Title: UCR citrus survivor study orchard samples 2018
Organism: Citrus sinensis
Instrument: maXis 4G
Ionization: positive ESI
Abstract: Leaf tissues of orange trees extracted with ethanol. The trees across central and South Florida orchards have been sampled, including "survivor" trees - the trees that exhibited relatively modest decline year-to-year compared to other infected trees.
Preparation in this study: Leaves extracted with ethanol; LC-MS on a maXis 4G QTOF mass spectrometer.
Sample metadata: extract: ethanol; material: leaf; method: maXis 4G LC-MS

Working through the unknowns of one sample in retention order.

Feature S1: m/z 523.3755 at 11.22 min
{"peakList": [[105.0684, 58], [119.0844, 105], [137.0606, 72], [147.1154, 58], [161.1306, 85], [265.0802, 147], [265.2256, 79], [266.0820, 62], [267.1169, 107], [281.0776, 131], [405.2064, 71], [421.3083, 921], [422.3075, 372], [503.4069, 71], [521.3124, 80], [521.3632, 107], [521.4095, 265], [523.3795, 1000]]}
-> Ion formula probably C32H52NaO4+. This scan alone may not settle the call.

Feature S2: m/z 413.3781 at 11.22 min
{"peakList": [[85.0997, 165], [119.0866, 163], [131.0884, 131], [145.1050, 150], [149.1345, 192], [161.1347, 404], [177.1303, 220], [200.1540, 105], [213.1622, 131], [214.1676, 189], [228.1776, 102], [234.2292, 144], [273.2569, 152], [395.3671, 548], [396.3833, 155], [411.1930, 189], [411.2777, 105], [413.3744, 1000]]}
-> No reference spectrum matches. No confident formula. Precursor loses H2O to 395.3671. Low-mass fragments fit 119.0866 C9H11+.

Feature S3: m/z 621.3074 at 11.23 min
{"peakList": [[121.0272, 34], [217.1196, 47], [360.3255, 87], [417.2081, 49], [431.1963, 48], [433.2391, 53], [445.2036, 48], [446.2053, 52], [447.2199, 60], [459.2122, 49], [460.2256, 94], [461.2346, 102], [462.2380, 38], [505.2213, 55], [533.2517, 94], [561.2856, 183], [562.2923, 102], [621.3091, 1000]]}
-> Ion formula probably C37H41N4O5+.

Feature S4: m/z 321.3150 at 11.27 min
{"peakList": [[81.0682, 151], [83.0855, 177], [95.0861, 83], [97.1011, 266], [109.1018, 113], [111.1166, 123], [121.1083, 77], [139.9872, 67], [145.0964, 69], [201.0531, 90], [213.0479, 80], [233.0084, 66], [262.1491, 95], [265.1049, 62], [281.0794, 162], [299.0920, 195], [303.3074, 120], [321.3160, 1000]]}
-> Likely formula C22H42O2 ([M+H-H2O]+, ion C22H41O+).

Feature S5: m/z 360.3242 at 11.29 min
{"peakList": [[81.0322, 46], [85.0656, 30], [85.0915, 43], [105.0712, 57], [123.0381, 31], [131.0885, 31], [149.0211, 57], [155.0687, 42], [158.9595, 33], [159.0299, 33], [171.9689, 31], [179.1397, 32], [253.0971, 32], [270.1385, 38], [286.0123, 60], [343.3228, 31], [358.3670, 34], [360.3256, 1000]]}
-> Ion formula probably C22H43NNaO+. Another ion of the same compound would help confirm this.

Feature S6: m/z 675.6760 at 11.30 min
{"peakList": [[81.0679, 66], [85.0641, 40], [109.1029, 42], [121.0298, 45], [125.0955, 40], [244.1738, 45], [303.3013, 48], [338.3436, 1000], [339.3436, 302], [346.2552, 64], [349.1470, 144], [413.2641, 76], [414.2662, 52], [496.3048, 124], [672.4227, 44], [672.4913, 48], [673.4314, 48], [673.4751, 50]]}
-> Ion formula probably C44H87N2O2+.

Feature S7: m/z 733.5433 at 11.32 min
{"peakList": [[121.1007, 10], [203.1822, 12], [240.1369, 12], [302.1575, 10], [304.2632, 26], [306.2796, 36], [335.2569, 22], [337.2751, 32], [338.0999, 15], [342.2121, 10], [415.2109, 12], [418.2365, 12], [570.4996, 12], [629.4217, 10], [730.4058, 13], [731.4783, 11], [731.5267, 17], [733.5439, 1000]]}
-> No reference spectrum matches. No confident formula. Low-mass fragments fit 121.1007 C9H13+.

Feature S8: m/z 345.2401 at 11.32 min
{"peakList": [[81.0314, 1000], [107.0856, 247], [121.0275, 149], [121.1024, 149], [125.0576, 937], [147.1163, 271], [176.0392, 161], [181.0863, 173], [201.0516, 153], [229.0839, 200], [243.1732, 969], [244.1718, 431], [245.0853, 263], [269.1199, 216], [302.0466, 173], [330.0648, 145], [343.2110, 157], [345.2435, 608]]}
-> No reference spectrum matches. No confident formula. Low-mass fragments fit 147.1163 C11H15+, 107.0856 C8H11+.

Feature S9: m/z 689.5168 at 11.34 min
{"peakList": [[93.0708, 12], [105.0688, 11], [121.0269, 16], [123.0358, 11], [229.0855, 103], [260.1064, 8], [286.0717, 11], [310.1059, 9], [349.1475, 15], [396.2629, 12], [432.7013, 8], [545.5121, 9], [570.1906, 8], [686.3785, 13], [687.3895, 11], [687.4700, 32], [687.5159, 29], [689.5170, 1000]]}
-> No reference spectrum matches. No confident formula. Low-mass fragments fit 93.0708 C7H9+.

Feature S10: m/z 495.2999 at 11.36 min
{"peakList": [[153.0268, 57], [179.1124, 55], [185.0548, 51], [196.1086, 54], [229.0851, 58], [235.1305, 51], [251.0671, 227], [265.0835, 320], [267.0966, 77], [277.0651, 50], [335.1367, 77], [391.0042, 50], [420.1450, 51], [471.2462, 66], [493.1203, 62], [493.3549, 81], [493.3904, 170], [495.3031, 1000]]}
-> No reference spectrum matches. No confident formula.

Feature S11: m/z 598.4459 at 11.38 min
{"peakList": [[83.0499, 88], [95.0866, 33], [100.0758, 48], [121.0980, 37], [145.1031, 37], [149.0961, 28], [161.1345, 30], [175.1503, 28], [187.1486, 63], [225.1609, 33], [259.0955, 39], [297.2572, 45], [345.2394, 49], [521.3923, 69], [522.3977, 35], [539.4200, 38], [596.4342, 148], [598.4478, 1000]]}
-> Ion formula probably C37H60NO5+. This scan alone may not settle the call.

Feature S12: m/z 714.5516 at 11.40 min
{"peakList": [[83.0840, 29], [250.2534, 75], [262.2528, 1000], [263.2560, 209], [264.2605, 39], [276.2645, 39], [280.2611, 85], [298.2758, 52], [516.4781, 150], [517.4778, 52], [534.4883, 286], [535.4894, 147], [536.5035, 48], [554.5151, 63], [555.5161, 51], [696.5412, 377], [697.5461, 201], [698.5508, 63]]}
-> A weak lead: HexCer 34:2;O3, C40H75NO9, [M+H]+.

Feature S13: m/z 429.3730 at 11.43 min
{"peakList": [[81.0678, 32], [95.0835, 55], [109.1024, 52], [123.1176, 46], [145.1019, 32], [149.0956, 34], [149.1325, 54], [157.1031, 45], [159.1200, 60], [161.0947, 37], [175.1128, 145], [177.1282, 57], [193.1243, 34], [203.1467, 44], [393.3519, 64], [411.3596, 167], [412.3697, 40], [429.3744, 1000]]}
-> [M+H]+ of C29H48O2; a weak lead is CCC(CCC(C)C1CCC2C3C(=O)C=C4CC(O)CCC4(C)C3CCC12C)C(C)C or something close to it.
Structure candidates for C29H48O2 [M+H]+, most likely first: CCC(CCC(C)C1CCC2C3C(=O)C=C4CC(O)CCC4(C)C3CCC12C)C(C)C (0.35); CCC(CCC(C)C1CCC2C3C(C=O)=C4CC(O)CCC4(C)C3CCC12C)C(C)C (0.07); Stigmastane-3,6-dione, CCC(CCC(C)C1CCC2C3CC(=O)C4CC(=O)CCC4(C)C3CCC12C)C(C)C (0.05); none of these (0.53)

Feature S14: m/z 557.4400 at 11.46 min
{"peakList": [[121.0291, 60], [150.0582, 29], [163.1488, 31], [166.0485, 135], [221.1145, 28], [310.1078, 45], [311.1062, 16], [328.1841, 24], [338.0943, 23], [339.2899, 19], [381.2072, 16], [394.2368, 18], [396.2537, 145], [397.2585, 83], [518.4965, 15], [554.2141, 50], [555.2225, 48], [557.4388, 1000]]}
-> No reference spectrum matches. No confident formula. Low-mass fragments fit 163.1488 C12H19+.

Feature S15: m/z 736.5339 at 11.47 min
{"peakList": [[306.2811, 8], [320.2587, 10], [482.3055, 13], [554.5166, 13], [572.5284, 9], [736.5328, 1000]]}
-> Ion formula probably C40H75NNaO9+.

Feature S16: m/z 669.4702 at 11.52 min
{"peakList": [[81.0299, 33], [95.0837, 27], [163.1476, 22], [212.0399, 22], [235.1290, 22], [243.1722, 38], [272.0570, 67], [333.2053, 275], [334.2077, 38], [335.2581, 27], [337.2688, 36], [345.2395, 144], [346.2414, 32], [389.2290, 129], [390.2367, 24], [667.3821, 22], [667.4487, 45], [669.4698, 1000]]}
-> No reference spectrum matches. Formula candidates: C36H65N2O9+ (84% of fragment height). Low-mass fragments fit 163.1476 C12H19+.

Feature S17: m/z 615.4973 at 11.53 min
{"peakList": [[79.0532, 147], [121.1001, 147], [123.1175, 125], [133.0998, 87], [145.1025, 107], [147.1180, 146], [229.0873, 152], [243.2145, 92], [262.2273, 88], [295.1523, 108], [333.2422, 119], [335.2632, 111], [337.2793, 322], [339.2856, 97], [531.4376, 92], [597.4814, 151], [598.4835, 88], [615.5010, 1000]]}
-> Composition C39H67O5+; not identified further. This scan alone may not settle the call.

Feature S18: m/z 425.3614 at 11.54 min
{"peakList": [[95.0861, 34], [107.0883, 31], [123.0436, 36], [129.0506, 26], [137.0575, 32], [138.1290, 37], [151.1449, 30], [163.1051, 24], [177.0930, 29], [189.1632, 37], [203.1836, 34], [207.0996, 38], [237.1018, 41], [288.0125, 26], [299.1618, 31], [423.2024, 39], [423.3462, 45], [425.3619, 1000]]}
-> Ion formula probably C26H49O4+. This scan alone may not settle the call.

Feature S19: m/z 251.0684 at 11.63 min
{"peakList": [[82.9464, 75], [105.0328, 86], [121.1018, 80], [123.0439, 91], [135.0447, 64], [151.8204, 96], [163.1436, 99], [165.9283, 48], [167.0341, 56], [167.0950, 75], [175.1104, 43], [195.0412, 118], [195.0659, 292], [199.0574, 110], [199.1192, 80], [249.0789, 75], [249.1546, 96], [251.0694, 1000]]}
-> Composition C14H12NaO3+; not identified further. Another ion of the same compound would help confirm this.

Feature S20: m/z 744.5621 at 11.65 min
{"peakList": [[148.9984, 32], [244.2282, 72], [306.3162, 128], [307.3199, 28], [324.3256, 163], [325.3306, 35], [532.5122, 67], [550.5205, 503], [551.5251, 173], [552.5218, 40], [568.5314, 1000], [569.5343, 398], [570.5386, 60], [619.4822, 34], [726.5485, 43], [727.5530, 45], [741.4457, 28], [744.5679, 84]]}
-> Likely formula C41H77NO10 ([M+H]+, ion C41H78NO10+). Class: Sphingolipids.
Structure candidates for C41H77NO10 [M+H]+, most likely first: CCCCCCCCCCCCC(O)C(=O)NC(COC1OC(C(=O)O)C(O)C(O)C1O)C(O)CCCCCCCCCC1CC1CCCCCC (0.30); CCCCCCCCCCCCC(O)C(=O)NC(COC1OC(C(=O)O)C(O)C(O)C1O)C(O)CCCCCCCCCC1(CCCCCC)CC1 (0.04); none of these (0.66)

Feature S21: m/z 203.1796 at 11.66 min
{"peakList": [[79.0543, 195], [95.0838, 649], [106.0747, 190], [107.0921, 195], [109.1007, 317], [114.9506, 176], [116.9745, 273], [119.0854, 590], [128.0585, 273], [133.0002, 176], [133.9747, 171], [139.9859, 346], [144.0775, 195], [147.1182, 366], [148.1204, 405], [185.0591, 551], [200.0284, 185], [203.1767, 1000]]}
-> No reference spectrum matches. No confident formula. Low-mass fragments fit 119.0854 C9H11+, 109.1007 C8H13+, 79.0543 C6H7+.

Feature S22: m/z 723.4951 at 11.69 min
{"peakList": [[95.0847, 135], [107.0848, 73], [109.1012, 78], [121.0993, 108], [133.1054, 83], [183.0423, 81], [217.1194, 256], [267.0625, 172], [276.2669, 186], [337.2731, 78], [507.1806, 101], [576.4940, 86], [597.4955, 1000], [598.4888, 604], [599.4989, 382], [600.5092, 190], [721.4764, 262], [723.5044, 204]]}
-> Likely formula C41H71O8P ([M+H]+, ion C41H72O8P+).

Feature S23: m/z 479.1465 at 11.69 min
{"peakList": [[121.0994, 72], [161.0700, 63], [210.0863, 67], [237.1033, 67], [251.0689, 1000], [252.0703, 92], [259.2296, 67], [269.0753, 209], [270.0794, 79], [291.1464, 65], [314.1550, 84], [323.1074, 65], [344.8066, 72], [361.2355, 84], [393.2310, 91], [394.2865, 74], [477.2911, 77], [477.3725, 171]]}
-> Ion formula probably C28H24NaO6+. This scan alone may not settle the call.

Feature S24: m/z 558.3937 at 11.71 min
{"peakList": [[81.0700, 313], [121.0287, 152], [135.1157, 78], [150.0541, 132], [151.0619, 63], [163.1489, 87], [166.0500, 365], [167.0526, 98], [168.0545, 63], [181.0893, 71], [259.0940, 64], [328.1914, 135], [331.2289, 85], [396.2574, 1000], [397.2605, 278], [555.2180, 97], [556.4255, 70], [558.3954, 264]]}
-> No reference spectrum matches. No confident formula. Low-mass fragments fit 163.1489 C12H19+, 81.0700 C6H9+.

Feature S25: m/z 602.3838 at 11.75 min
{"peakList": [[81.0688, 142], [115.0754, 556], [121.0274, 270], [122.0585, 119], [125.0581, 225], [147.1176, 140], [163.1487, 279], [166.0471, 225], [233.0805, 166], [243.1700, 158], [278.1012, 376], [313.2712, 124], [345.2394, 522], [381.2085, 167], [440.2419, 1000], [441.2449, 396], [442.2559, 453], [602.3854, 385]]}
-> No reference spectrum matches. No confident formula. Low-mass fragments fit 163.1487 C12H19+, 147.1176 C11H15+.
